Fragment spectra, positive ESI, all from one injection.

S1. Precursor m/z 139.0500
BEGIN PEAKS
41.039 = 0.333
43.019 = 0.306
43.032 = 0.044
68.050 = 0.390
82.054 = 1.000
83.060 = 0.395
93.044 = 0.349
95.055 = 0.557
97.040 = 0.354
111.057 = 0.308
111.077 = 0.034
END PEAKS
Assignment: Ion formula probably C6H7N2O2+. This ion alone may not settle the call. Elutes at 2389 s.
Assigned peaks: 111.057 C5H7N2O+ (CO lost); 97.040 C4H5N2O+ (C2H2O lost); 93.044 C5H5N2+ (CH2O2 lost); 68.050 C4H6N+ (C2HNO2 lost); 43.019 C2H3O+ (C4H4N2O lost); 41.039 C3H5+ (C3H2N2O2 lost)

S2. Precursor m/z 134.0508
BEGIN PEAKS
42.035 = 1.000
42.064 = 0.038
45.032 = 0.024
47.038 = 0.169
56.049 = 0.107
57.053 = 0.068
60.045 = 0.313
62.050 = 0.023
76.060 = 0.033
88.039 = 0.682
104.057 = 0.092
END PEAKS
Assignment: Fragments with one fitting formula: 60.045 C2H6NO+, 56.049 C3H6N+. Elutes at 3685 s.

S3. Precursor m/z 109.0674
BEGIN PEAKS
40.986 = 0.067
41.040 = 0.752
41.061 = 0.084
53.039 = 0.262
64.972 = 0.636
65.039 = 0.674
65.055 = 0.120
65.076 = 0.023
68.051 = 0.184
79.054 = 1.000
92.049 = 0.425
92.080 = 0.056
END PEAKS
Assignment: Fragments with one fitting formula: 65.039 C5H5+, 53.039 C4H5+, 41.040 C3H5+. Elutes at 3385 s.

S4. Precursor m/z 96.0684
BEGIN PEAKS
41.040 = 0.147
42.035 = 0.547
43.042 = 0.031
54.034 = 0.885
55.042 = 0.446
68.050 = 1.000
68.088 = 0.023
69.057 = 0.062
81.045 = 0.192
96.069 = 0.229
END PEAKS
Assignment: Fragments with one fitting formula: 68.050 C4H6N+, 54.034 C3H4N+, 42.035 C2H4N+, 41.040 C3H5+. Elutes at 2611 s.

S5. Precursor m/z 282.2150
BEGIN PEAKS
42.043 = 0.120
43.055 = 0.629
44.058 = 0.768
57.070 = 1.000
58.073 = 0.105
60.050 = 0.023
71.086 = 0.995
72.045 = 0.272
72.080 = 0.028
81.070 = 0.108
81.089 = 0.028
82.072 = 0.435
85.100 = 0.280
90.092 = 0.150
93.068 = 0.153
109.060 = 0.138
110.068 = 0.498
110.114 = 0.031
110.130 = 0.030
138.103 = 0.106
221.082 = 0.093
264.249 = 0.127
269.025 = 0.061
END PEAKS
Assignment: Fragments with one fitting formula: 90.092 C4H12NO+, 85.100 C6H13+, 72.045 C3H6NO+, 71.086 C5H11+, 57.070 C4H9+, 43.055 C3H7+. Elutes at 2700 s.

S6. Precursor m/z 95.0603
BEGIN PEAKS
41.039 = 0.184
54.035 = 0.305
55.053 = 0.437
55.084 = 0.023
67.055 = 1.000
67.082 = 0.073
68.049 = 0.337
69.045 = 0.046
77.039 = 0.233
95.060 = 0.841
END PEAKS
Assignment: The ion is C5H7N2+. Elutes at 2652 s.
Assigned peaks: 95.060 C5H7N2+ precursor; 69.045 C3H5N2+ (C2H2 lost); 68.049 C4H6N+ (HCN lost); 55.053 C4H7+ (CN2 lost); 54.035 C3H4N+ (C2H3N lost); 41.039 C3H5+ (C2H2N2 lost)

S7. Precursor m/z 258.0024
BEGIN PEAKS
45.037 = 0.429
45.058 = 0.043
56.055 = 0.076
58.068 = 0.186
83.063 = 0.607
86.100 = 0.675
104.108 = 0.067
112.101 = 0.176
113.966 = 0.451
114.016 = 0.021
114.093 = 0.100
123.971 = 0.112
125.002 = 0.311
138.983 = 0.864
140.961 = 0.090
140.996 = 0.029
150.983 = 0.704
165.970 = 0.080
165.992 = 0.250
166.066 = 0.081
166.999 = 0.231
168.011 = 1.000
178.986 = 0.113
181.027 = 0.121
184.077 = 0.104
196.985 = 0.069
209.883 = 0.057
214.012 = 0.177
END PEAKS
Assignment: Mass differences fit CO2 to 214.012. Elutes at 2398 s.

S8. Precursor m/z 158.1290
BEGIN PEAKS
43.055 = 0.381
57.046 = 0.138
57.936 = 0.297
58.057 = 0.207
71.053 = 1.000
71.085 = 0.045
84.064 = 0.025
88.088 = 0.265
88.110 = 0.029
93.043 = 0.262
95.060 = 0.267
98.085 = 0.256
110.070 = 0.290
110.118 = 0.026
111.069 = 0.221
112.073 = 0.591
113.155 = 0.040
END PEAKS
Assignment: Fragments with one fitting formula: 88.088 C3H10N3+, 57.046 C2H5N2+, 43.055 C3H7+. Elutes at 2389 s.

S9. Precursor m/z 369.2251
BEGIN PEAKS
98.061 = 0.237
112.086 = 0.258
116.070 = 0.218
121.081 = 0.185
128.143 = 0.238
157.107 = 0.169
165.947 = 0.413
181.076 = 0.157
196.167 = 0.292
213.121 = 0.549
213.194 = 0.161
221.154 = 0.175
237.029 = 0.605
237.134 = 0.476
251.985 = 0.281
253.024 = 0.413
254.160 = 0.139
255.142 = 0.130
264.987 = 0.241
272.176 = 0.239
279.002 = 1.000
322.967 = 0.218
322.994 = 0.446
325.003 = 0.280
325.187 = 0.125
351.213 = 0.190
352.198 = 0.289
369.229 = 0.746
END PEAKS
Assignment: Mass differences fit NH3 to 352.198, H2O to 351.213. Fragments with one fitting formula: 128.143 C8H18N+, 116.070 C5H10NO2+. Elutes at 2505 s.

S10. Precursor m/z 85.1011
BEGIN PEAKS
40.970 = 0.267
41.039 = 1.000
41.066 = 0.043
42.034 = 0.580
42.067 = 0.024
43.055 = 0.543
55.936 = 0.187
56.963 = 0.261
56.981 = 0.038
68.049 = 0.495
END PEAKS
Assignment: The ion is C6H13+. Much of the strong signal is not assigned to this ion. Elutes at 3581 s.

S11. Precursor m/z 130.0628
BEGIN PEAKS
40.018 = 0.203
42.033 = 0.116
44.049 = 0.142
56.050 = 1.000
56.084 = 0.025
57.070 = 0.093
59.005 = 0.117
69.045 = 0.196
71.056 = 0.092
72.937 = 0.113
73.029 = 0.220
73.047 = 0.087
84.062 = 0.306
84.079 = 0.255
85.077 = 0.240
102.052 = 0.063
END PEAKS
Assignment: Fragments with one fitting formula: 73.029 C3H5O2+, 69.045 C3H5N2+, 57.070 C4H9+, 56.050 C3H6N+, 42.033 C2H4N+, 40.018 C2H2N+. Elutes at 3705 s.

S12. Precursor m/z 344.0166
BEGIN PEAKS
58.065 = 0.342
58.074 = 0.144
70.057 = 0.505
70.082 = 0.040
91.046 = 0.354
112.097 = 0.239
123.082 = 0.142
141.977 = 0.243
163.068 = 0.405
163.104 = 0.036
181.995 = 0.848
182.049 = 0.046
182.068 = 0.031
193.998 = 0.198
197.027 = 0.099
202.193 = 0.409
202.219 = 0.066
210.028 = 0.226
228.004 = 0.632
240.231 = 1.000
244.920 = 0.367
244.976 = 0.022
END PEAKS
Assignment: Fragments with one fitting formula: 123.082 C8H11O+, 58.065 C3H8N+. Elutes at 2800 s.

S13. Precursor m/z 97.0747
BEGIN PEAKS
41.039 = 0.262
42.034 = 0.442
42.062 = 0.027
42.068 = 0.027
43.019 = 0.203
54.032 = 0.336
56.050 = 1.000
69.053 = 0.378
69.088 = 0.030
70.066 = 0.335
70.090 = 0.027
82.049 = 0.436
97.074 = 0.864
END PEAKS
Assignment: Fragments with one fitting formula: 56.050 C3H6N+, 42.034 C2H4N+, 41.039 C3H5+. Elutes at 2621 s.

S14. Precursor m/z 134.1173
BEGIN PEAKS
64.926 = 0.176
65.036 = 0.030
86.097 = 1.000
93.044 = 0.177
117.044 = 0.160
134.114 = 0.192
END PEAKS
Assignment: Fragments with one fitting formula: 86.097 C5H12N+. Commonly read as 86.097 (leucine or isoleucine immonium), though other structures fit. Tentative formulas, best first: C6H16NO2+ (score 0.08, explains 40%). Elutes at 2957 s.

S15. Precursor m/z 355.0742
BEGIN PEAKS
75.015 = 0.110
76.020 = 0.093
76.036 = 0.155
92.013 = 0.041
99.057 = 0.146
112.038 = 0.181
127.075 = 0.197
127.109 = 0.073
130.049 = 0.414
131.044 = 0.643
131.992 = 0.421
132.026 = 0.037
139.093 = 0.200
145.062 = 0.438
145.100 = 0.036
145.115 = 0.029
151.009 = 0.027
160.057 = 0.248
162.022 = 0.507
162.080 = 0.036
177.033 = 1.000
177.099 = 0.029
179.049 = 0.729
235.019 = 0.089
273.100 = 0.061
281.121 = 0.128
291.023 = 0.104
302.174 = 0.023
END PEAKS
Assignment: Ion formula probably C10H19N4O6S2+. Likely class: Carboxylic acids and derivatives. Elutes at 3868 s.
Ranked candidates for C10H18N4O6S2 [M+H]+: Cys-Gly disulfide, NC(CSSCC(N)C(=O)NCC(=O)O)C(=O)NCC(=O)O (0.38); NCC(=O)NC(CSSCC(NC(=O)CN)C(=O)O)C(=O)O (0.09); NCC(=O)NC(CSSCC(N)C(=O)NCC(=O)O)C(=O)O (0.04); other (0.49)
Assigned peaks: 291.023 C8H11N4O4S2+ (C2H8O2 lost); 273.100 C10H17N4O3S+ (H2O3S lost); 179.049 C5H11N2O3S+ (C5H8N2O3S lost); 177.033 C5H9N2O3S+ (C5H10N2O3S lost); 162.022 C5H8NO3S+ (C5H11N3O3S lost); 145.062 C5H9N2O3+; 131.044 C4H7N2O3+; 130.049 C5H8NO3+; 127.075 C7H11O2+; 112.038 C5H6NO2+; 99.057 C4H7N2O+; 76.020 C2H6NS+

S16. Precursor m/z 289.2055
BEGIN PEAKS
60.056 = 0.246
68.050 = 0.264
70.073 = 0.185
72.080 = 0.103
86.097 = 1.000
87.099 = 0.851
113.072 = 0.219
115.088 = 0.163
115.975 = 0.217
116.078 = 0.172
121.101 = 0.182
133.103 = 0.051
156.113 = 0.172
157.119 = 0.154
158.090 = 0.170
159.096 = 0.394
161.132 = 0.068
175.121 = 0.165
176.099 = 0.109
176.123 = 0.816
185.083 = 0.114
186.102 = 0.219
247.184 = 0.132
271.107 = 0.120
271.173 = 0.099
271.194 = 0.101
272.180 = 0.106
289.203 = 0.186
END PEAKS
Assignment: Mass differences fit NH3 to 272.180, H2O to 271.194. Fragments with one fitting formula: 115.088 C5H11N2O+, 113.072 C5H9N2O+, 86.097 C5H12N+, 72.080 C4H10N+, 68.050 C4H6N+. Commonly read as 86.097 (leucine or isoleucine immonium), though other structures fit. Elutes at 2462 s.

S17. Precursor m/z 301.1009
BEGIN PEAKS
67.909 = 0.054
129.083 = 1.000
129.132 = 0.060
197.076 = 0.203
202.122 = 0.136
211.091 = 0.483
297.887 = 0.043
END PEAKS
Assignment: The ion is C10H18N2NaO7+. This ion alone may not settle the call. Elutes at 3675 s.

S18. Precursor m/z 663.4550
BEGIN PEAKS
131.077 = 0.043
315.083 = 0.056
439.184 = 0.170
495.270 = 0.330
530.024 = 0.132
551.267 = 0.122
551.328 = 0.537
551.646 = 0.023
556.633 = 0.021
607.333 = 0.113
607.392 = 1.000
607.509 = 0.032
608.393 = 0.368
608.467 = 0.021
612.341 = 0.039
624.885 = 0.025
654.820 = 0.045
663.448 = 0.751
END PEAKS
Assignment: Mass differences fit C4H8 to 607.392. Tentative formulas, best first: C42H64O4P+ (score 0.16, explains 50%). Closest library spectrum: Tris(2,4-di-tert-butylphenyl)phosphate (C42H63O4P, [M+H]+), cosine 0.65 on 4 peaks; too weak to name it. Elutes at 3808 s.

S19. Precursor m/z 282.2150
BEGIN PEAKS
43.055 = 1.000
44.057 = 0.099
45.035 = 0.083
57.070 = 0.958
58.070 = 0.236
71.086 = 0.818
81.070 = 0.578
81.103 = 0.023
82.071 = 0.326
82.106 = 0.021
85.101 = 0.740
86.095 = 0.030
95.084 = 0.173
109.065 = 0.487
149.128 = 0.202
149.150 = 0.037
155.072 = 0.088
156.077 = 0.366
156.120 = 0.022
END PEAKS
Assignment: Fragments with one fitting formula: 85.101 C6H13+, 81.070 C6H9+, 71.086 C5H11+, 57.070 C4H9+, 43.055 C3H7+. Elutes at 3426 s.

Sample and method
Organism or sample type: Homo sapiens
Acquired on: 6545 Q-TOF LC/MS
Study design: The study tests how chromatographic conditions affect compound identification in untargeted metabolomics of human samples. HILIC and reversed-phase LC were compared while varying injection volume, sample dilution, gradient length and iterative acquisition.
Dose: 10 uL injection
Gradient duration: 120 min
Study: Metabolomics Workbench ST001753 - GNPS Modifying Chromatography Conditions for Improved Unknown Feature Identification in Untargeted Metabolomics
Tags: GNPS
MassIVE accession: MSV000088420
